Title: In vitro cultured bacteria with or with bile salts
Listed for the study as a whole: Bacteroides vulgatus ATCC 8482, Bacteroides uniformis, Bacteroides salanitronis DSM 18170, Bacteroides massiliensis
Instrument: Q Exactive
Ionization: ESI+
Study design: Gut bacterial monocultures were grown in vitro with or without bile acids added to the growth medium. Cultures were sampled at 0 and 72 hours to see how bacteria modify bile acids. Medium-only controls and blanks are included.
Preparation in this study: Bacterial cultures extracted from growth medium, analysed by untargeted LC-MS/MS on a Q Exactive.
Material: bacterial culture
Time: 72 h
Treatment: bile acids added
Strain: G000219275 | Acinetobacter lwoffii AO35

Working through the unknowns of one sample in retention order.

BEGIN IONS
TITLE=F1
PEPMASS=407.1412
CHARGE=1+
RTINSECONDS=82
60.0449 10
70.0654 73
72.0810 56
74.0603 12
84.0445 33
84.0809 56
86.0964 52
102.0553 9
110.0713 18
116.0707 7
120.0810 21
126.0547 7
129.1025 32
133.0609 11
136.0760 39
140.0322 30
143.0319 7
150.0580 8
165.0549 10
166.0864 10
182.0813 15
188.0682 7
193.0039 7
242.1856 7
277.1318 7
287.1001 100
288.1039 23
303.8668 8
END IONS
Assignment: Best ion formula, uncertain: C20H21F2N2O5+. Estimated probability 0.61.
Fragment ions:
  287.1001: C16H13F2N2O+
  182.0813: C9H12NO3+
  166.0864: C9H12NO2+
  165.0549: C9H9O3+
  136.0760: C8H10NO+
  133.0609: C4H9N2O3+
  129.1025: C6H13N2O+
  126.0547: C6H8NO2+
  120.0810: C8H10N+
  116.0707: C5H10NO2+
  102.0553: C4H8NO2+
  86.0964: C5H12N+
  84.0809: C5H10N+
  84.0445: C4H6NO+
  74.0603: C3H8NO+
  72.0810: C4H10N+
  70.0654: C4H8N+
  60.0449: C2H6NO+

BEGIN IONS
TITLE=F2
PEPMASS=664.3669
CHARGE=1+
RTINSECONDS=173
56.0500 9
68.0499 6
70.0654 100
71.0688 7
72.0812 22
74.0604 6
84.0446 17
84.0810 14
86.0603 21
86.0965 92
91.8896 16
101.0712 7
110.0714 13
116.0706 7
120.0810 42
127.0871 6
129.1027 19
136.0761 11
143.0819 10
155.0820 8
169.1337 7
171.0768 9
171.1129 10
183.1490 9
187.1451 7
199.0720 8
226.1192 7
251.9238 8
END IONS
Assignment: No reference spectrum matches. No formula scored well. By mass alone: 171.1129 C8H15N2O2+, 171.0768 C7H11N2O3+, 169.1337 C9H17N2O+, 155.0820 C7H11N2O2+, 143.0819 C6H11N2O2+, 136.0761 C8H10NO+, 129.1027 C6H13N2O+, 127.0871 C6H11N2O+, 120.0810 C8H10N+, 116.0706 C5H10NO2+, 110.0714 C5H8N3+, 101.0712 C4H9N2O+, 86.0965 C5H12N+, 86.0603 C4H8NO+, 84.0810 C5H10N+, 84.0446 C4H6NO+, 74.0604 C3H8NO+, 72.0812 C4H10N+, 70.0654 C4H8N+, 68.0499 C4H6N+, 56.0500 C3H6N+. Often a marker: 120.0810 (phenylalanine immonium), 86.0965 (leucine or isoleucine immonium), 84.0446 (glutamate or glutamine fragment); isomers are possible.

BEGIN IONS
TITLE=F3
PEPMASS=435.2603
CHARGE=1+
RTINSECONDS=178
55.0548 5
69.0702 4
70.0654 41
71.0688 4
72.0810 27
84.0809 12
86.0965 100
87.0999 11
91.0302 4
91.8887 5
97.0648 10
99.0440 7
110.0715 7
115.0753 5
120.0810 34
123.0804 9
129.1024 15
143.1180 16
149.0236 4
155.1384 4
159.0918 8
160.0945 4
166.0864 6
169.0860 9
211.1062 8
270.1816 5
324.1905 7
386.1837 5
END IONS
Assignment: Best ion formula, uncertain: C22H35N4O5+. This ion alone may not settle the call. Estimated probability 0.90.
Fragment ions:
  270.1816: C13H24N3O3+
  169.0860: C9H13O3+
  166.0864: C9H12NO2+
  159.0918: C10H11N2+
  149.0236: C8H5O3+
  143.1180: C7H15N2O+
  129.1024: C6H13N2O+
  123.0804: C8H11O+
  120.0810: C8H10N+
  115.0753: C6H11O2+
  110.0715: C5H8N3+
  99.0440: C5H7O2+
  97.0648: C6H9O+
  86.0965: C5H12N+
  84.0809: C5H10N+
  72.0810: C4H10N+
  70.0654: C4H8N+
  69.0702: C5H9+
  55.0548: C4H7+

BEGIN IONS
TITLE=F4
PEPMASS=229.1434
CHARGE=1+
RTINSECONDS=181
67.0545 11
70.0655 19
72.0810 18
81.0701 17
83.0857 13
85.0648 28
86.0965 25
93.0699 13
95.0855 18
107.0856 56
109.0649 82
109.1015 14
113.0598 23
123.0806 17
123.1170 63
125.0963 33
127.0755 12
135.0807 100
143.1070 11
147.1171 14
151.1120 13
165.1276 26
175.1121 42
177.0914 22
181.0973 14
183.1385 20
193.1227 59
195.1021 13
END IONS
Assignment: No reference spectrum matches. No formula scored well. Precursor loses 2 H2O to 193.1227, CH2O2 to 183.1385, 3 H2O to 175.1121, CH2O2 + H2O to 165.1276. By mass alone: 165.1276 C11H17O+, 151.1120 C10H15O+, 143.1070 C8H15O2+, 127.0755 C7H11O2+, 125.0963 C8H13O+, 123.1170 C9H15+, 123.0806 C8H11O+, 113.0598 C6H9O2+, 109.1015 C8H13+, 109.0649 C7H9O+, 107.0856 C8H11+, 95.0855 C7H11+, 93.0699 C7H9+, 86.0965 C5H12N+, 85.0648 C5H9O+, 83.0857 C6H11+, 81.0701 C6H9+, 72.0810 C4H10N+, 70.0655 C4H8N+, 67.0545 C5H7+. Often a marker: 86.0965 (leucine or isoleucine immonium), 70.0655 (proline immonium); isomers are possible.

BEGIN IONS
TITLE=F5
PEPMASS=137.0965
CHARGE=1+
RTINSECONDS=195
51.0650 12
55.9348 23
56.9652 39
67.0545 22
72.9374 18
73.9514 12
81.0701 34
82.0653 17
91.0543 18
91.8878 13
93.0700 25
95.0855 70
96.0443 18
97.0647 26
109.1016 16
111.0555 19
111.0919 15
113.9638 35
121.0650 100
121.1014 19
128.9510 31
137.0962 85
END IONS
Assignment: Ion formula C9H13O+; adduct and structure open. This scan alone may not settle the call. Estimated probability 0.96.
Fragment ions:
  137.0962: precursor
  121.0650: C8H9O+
  109.1016: C8H13+
  97.0647: C6H9O+
  95.0855: C7H11+
  93.0700: C7H9+
  91.0543: C7H7+
  81.0701: C6H9+
  67.0545: C5H7+

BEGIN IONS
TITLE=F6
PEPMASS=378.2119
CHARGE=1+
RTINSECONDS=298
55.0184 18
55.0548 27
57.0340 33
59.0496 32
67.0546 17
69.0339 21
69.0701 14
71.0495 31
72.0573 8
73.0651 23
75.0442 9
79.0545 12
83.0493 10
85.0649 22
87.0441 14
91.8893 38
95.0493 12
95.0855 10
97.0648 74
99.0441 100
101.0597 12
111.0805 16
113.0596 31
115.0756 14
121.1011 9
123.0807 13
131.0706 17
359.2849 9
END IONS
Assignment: Best ion formula, uncertain: C17H32NO8+. Estimated probability 0.61.
Fragment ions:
  131.0706: C6H11O3+
  123.0807: C8H11O+
  121.1011: C9H13+
  115.0756: C6H11O2+
  113.0596: C6H9O2+
  111.0805: C7H11O+
  101.0597: C5H9O2+
  99.0441: C5H7O2+
  97.0648: C6H9O+
  95.0855: C7H11+
  95.0493: C6H7O+
  87.0441: C4H7O2+
  85.0649: C5H9O+
  83.0493: C5H7O+
  79.0545: C6H7+
  75.0442: C3H7O2+
  73.0651: C4H9O+
  71.0495: C4H7O+
  69.0701: C5H9+
  69.0339: C4H5O+
  67.0546: C5H7+
  59.0496: C3H7O+
  57.0340: C3H5O+
  55.0548: C4H7+
  55.0184: C3H3O+

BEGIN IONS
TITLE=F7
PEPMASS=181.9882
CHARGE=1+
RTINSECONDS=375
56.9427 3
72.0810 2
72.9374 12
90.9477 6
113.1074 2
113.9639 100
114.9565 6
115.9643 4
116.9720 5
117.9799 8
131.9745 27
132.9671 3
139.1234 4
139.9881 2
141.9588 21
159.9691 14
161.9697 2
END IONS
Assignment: Reads as inorganic or metal-containing ion. Estimated probability 0.80.

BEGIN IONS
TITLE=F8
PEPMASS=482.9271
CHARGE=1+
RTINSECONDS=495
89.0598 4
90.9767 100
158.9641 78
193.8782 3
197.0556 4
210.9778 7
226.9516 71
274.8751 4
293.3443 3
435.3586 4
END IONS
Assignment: Reads as inorganic or metal-containing ion. Estimated probability 0.80.
